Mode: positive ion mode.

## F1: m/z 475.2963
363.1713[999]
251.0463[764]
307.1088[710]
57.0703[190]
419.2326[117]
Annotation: Tentatively bis(2,4-ditert-butylphenyl) hydrogen phosphate, CC(C)(C)c1ccc(OP(=O)(O)Oc2ccc(C(C)(C)C)cc2C(C)(C)C)c(C(C)(C)C)c1 (C28H43O4P, [M+H]+). Class: Organic phosphoric acids and derivatives. Estimated probability 0.59. Observed at 7.6 min.
Candidates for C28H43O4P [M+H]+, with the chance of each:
  59% bis(2,4-ditert-butylphenyl) hydrogen phosphate, CC(C)(C)c1ccc(OP(=O)(O)Oc2ccc(C(C)(C)C)cc2C(C)(C)C)c(C(C)(C)C)c1
  41% other
Peaks:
  363.1713 C20H28O4P+
  307.1088 C16H20O4P+
  251.0463 C12H12O4P+
  57.0703 C4H9+

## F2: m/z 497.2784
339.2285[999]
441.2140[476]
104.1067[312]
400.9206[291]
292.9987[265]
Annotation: Tentative composition C24H41N4O5S+. This scan alone may not settle the call. Observed at 7.6 min.

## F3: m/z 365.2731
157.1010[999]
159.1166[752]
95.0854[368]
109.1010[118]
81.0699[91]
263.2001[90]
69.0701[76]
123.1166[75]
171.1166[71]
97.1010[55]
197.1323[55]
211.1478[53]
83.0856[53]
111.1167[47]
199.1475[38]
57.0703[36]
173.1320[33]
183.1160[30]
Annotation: Low-mass fragments fit 159.1166 C12H15+, 157.1010 C12H13+, 123.1166 C9H15+, 109.1010 C8H13+, 97.1010 C7H13+, 95.0854 C7H11+, 83.0856 C6H11+, 81.0699 C6H9+, 69.0701 C5H9+. No confident formula. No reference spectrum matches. Observed at 7.6 min.

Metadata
Source given for the study: environmental samples
Acquired on: Q Exactive
Sample: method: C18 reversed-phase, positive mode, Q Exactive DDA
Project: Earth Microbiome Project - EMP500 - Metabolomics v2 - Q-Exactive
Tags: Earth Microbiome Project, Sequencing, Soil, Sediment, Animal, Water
